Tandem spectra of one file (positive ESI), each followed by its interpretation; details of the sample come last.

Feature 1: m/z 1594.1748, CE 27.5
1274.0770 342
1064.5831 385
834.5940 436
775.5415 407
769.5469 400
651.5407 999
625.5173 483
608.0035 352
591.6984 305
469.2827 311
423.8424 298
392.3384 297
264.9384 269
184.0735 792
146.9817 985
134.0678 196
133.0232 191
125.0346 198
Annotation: Tentative composition C88H168N2NaO16P2+. Another ion of the same compound would help confirm this. Much of the strong signal is not assigned to this ion. It comes off at 715 s.

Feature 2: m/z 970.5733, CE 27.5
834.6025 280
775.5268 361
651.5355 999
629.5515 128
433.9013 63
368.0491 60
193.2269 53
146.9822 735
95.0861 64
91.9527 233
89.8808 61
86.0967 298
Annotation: Low-mass fragments fit 95.0861 C7H11+, 86.0967 C5H12N+. Commonly read as 86.0967 (leucine or isoleucine immonium), though other structures fit. It comes off at 718 s.

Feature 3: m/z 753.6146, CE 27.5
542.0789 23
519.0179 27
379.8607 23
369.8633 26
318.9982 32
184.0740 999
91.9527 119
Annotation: Formula candidates: C45H86O6P+ (51% of fragment height). It comes off at 718 s.

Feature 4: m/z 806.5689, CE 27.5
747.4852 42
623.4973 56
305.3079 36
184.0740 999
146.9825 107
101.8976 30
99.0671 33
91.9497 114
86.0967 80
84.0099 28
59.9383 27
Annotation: Ion C46H81NO8P+, likely [M+H]+ of C46H80NO8P; structure open. Likely class: Glycerophospholipids. Estimated probability 0.89. It comes off at 718 s.
Peak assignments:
- 86.0967: C5H12N+
- 184.0740: C5H15NO4P+

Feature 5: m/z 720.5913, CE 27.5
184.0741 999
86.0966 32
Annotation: Probably PC O-32:0, C40H82NO7P, as [M+H]+. Estimated probability 0.72. It comes off at 721 s.
Peak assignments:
- 184.0741: C5H15NO4P+

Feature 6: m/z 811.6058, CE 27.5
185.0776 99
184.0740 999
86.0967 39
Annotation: Lipid PC 38:4 (C46H84NO8P, [M+H]+); chains and positions are not fixed. The selected precursor is its M+1 isotope peak. Estimated probability 0.91. It comes off at 721 s.

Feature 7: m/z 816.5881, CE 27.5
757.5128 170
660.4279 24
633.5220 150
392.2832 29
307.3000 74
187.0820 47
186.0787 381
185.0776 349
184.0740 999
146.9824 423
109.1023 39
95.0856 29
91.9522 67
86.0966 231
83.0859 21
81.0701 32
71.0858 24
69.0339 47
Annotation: Tentative composition C46H84NNaO7P+. Estimated probability 0.73. It comes off at 721 s.
Peak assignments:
- 69.0339: C4H5O+
- 86.0966: C5H12N+
- 146.9824: C2H5NaO4P+
- 757.5128: C43H75NaO7P+

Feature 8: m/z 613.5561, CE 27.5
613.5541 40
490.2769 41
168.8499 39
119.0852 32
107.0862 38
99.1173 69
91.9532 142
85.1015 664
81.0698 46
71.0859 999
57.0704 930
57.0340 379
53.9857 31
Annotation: Formula candidates: C41H73O3+ (82% of fragment height). If right, neutral C41H72O3, [M+H]+. Under C41H73O3+: peaks explained: 99.1173 C7H15+, 85.1015 C6H13+, 81.0698 C6H9+, 71.0859 C5H11+, 57.0704 C4H9+, 57.0340 C3H5O+. It comes off at 721 s.

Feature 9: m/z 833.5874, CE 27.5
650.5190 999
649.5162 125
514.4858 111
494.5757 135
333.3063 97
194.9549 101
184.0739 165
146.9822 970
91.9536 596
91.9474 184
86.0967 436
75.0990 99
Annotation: Probably PC 38:4, C46H84NO8P, as [M+Na]+. The selected precursor is its M+1 isotope peak. Estimated probability 0.90. It comes off at 721 s.

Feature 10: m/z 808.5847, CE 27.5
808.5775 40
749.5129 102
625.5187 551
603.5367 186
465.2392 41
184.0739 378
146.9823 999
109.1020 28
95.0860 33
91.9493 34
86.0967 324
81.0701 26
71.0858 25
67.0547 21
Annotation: Ion C44H84NNaO8P+, likely [M+Na]+ of C44H84NO8P; structure open. Estimated probability 0.72. It comes off at 724 s.
Peak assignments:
- 86.0967: C5H12N+
- 146.9823: C2H5NaO4P+
- 465.2392: C23H39NaO6P+
- 749.5129: C41H75NaO8P+
- 808.5775: precursor

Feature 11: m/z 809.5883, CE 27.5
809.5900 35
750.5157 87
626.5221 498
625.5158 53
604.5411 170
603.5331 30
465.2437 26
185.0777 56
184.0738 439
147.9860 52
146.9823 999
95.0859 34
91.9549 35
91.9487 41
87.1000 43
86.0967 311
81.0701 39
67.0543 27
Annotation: A weak lead: PC 36:2, C44H84NO8P, [M+Na]+. The selected precursor is its M+1 isotope peak. Estimated probability 0.66. It comes off at 724 s.

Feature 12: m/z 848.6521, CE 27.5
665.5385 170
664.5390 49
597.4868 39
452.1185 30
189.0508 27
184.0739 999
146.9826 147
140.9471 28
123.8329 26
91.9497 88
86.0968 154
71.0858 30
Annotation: Ion C50H91NO7P+, likely [M+H]+ of C50H90NO7P; structure open. A better scan would help confirm this. Estimated probability 0.82. The spectrum may be mixed. It comes off at 724 s.
Peak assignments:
- 86.0968: C5H12N+
- 184.0739: C5H15NO4P+

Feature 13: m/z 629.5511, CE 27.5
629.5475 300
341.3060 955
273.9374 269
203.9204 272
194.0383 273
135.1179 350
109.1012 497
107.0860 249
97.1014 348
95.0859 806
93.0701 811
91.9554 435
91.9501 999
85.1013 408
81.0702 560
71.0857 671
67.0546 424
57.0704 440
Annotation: Tentative composition C41H73O4+. A better scan would help confirm this. Estimated probability 0.72. It comes off at 724 s.
Peak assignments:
- 57.0704: C4H9+
- 67.0546: C5H7+
- 71.0857: C5H11+
- 81.0702: C6H9+
- 85.1013: C6H13+
- 93.0701: C7H9+
- 95.0859: C7H11+
- 97.1014: C7H13+
- 107.0860: C8H11+
- 109.1012: C8H13+
- 135.1179: C10H15+
- 341.3060: C21H41O3+
- 629.5475: precursor

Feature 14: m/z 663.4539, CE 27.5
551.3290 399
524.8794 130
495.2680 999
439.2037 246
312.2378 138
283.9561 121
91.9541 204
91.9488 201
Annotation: [M+H]+ of C42H63O4P; probably Tris(2,4-di-tert-butylphenyl)phosphate, CC(C)(C)c1ccc(OP(=O)(Oc2ccc(C(C)(C)C)cc2C(C)(C)C)Oc2ccc(C(C)(C)C)cc2C(C)(C)C)c(C(C)(C)C)c1 or a near isomer. Estimated probability 0.82. It comes off at 725 s.
Structure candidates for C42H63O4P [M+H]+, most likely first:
- Tris(2,4-di-tert-butylphenyl)phosphate, CC(C)(C)c1ccc(OP(=O)(Oc2ccc(C(C)(C)C)cc2C(C)(C)C)Oc2ccc(C(C)(C)C)cc2C(C)(C)C)c(C(C)(C)C)c1: 0.33
- tris(3,5-ditert-butylphenyl) phosphate, CC(C)(C)c1cc(OP(=O)(Oc2cc(C(C)(C)C)cc(C(C)(C)C)c2)Oc2cc(C(C)(C)C)cc(C(C)(C)C)c2)cc(C(C)(C)C)c1: 0.07
- other: 0.60
Peak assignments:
- 439.2037: C26H32O4P+
- 495.2680: C30H40O4P+
- 551.3290: C34H48O4P+

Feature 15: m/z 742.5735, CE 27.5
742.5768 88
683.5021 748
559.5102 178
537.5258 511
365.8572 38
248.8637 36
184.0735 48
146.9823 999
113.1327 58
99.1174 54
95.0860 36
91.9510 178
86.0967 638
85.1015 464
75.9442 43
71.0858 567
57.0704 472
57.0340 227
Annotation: Ion C40H82NNaO7P+, likely [M+Na]+ of C40H82NO7P; structure open. Estimated probability 0.86. It comes off at 726 s.
Peak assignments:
- 57.0340: C3H5O+
- 57.0704: C4H9+
- 71.0858: C5H11+
- 85.1015: C6H13+
- 86.0967: C5H12N+
- 99.1174: C7H15+
- 113.1327: C8H17+
- 146.9823: C2H5NaO4P+
- 537.5258: C35H69O3+
- 683.5021: C37H73NaO7P+
- 742.5768: precursor

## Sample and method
MS platform: Thermo Q Exactive Orbitrap
Run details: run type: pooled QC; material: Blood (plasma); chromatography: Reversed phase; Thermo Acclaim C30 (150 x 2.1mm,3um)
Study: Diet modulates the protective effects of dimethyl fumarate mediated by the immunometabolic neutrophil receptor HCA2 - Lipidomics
